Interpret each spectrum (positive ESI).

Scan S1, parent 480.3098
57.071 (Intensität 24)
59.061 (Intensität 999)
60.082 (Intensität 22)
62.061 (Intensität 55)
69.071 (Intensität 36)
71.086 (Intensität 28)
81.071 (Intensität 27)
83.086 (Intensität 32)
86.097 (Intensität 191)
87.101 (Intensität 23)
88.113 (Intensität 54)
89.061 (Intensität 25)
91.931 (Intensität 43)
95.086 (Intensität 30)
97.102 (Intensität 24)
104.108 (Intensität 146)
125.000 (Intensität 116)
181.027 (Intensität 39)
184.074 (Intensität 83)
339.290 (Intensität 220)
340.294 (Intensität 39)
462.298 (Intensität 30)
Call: The ion is C23H47NO7P+. RT = 4.3 min

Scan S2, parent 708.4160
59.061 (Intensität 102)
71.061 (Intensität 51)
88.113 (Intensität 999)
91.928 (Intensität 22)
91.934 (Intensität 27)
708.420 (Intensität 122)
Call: Fragments with one fitting formula: 88.113 C5H14N+, 71.061 C3H7N2+, 59.061 C2H7N2+. RT = 4.3 min

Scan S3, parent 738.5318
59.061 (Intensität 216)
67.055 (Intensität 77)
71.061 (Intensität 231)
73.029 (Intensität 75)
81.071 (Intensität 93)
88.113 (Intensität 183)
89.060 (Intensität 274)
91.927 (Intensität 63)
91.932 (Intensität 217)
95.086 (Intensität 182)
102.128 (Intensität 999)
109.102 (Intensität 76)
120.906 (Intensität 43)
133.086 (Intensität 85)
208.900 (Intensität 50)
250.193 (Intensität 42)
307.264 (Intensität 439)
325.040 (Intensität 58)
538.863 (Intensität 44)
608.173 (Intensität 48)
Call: Ion formula probably C36H77NNaO12+. This ion alone may not settle the call. RT = 4.5 min.
Peak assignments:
m/z 67.055 C5H7+
m/z 73.029 C3H5O2+
m/z 81.071 C6H9+
m/z 88.113 C5H14N+
m/z 89.060 C4H9O2+
m/z 95.086 C7H11+
m/z 102.128 C6H16N+
m/z 109.102 C8H13+
m/z 133.086 C6H13O3+

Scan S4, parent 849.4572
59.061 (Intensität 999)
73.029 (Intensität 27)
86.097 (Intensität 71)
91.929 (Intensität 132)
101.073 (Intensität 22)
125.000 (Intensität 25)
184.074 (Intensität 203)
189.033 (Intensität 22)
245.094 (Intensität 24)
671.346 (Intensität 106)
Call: Fragments with one fitting formula: 86.097 C5H12N+, 59.061 C2H7N2+. RT = 5.2 min

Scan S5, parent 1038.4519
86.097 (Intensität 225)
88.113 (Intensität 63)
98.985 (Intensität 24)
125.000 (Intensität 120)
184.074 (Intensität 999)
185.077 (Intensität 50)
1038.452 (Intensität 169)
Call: Fragments with one fitting formula: 88.113 C5H14N+, 86.097 C5H12N+. RT = 5.6 min

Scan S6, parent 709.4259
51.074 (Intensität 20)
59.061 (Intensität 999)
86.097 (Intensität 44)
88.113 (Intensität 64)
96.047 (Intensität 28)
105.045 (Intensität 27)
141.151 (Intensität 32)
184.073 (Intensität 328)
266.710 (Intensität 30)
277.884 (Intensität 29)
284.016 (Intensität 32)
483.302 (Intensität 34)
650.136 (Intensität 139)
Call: Fragments with one fitting formula: 88.113 C5H14N+, 59.061 C2H7N2+. RT = 6.0 min

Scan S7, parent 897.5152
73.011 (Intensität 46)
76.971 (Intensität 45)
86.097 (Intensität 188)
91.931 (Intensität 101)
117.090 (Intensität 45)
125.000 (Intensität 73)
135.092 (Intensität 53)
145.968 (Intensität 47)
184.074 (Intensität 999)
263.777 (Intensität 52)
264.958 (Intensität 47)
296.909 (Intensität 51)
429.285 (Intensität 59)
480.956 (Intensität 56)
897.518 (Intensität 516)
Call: Fragments with one fitting formula: 135.092 C8H11N2+, 86.097 C5H12N+. RT = 6.1 min

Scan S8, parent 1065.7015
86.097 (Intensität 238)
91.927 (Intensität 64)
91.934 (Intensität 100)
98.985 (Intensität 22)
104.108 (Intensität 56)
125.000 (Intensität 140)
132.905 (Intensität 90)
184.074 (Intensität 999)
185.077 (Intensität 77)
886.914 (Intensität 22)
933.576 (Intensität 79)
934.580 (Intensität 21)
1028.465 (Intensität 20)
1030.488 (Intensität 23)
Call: Fragments with one fitting formula: 104.108 C5H14NO+, 86.097 C5H12N+. RT = 6.4 min

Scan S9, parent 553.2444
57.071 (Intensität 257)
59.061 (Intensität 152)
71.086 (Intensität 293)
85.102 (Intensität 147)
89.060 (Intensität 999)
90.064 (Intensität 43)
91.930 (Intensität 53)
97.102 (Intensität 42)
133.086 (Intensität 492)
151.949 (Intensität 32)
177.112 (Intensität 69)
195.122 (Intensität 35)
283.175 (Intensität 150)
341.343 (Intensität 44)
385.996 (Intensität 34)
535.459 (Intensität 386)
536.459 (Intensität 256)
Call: Fragments with one fitting formula: 89.060 C4H9O2+, 85.102 C6H13+, 71.086 C5H11+, 59.061 C2H7N2+, 57.071 C4H9+. Commonly read as 89.060 (polyethylene glycol unit), though other structures fit. RT = 8.0 min

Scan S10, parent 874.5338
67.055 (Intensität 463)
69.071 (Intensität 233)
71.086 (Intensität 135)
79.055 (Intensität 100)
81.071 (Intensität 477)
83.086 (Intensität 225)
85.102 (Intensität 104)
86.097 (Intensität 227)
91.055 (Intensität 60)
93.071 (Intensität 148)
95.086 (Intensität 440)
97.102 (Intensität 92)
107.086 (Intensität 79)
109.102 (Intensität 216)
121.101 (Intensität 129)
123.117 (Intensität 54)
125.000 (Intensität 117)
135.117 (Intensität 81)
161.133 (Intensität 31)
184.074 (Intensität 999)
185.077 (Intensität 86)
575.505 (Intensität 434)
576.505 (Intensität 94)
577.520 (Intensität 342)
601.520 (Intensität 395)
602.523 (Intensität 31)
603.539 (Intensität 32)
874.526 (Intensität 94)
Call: Fragments with one fitting formula: 135.117 C10H15+, 123.117 C9H15+, 121.101 C9H13+, 109.102 C8H13+, 107.086 C8H11+, 97.102 C7H13+, 95.086 C7H11+, 93.071 C7H9+, 91.055 C7H7+, 86.097 C5H12N+, 85.102 C6H13+, 83.086 C6H11+, 81.071 C6H9+, 79.055 C6H7+, 71.086 C5H11+, 69.071 C5H9+, 67.055 C5H7+. RT = 9.5 min

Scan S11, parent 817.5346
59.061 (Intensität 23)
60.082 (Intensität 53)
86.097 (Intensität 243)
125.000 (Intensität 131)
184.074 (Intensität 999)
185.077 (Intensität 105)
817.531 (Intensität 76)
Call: Fragments with one fitting formula: 86.097 C5H12N+, 60.082 C3H10N+. RT = 9.8 min

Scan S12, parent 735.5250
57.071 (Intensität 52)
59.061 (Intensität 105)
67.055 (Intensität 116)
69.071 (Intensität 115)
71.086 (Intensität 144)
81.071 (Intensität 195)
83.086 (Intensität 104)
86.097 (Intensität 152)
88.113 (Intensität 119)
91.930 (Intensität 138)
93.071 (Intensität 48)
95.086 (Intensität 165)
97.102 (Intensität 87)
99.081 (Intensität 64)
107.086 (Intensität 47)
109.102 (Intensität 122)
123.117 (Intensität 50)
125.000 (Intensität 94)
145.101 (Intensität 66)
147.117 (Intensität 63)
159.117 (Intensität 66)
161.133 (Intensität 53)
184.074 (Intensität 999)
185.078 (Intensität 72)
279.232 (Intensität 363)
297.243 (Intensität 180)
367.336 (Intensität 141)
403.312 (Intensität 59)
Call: Fragments with one fitting formula: 159.117 C12H15+, 147.117 C11H15+, 145.101 C11H13+, 109.102 C8H13+, 97.102 C7H13+, 95.086 C7H11+, 88.113 C5H14N+, 86.097 C5H12N+, 83.086 C6H11+, 81.071 C6H9+, 71.086 C5H11+, 69.071 C5H9+, 67.055 C5H7+, 59.061 C2H7N2+, 57.071 C4H9+. RT = 14.1 min

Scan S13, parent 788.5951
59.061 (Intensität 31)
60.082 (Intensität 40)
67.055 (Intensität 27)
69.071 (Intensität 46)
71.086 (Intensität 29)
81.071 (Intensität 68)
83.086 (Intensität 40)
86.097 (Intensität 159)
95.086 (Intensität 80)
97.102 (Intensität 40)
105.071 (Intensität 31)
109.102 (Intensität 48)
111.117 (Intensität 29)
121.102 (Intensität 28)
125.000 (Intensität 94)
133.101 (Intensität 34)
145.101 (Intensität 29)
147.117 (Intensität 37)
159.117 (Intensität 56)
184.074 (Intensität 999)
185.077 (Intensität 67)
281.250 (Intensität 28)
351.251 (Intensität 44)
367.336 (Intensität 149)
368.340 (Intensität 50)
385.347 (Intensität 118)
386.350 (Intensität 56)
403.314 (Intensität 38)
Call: Fragments with one fitting formula: 159.117 C12H15+, 95.086 C7H11+, 86.097 C5H12N+, 81.071 C6H9+. RT = 15.0 min

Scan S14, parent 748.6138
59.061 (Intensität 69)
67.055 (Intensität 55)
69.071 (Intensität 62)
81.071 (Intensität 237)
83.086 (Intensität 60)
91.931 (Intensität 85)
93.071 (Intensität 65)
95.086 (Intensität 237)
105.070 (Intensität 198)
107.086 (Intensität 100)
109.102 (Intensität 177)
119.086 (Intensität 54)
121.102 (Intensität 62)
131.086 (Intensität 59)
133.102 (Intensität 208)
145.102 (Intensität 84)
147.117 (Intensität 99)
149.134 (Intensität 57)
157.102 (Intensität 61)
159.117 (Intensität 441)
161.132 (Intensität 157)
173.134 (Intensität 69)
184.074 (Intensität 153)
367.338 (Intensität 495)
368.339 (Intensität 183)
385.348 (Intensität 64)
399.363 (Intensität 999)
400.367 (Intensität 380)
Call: Fragments with one fitting formula: 173.134 C13H17+, 159.117 C12H15+, 157.102 C12H13+, 149.134 C11H17+, 145.102 C11H13+, 133.102 C10H13+, 121.102 C9H13+, 119.086 C9H11+, 109.102 C8H13+, 107.086 C8H11+, 105.070 C8H9+, 95.086 C7H11+, 93.071 C7H9+, 83.086 C6H11+, 81.071 C6H9+, 69.071 C5H9+, 67.055 C5H7+, 59.061 C2H7N2+. RT = 16.3 min

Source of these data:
Sample origin: Homo sapiens
Instrument: Q-Exactive
Preparation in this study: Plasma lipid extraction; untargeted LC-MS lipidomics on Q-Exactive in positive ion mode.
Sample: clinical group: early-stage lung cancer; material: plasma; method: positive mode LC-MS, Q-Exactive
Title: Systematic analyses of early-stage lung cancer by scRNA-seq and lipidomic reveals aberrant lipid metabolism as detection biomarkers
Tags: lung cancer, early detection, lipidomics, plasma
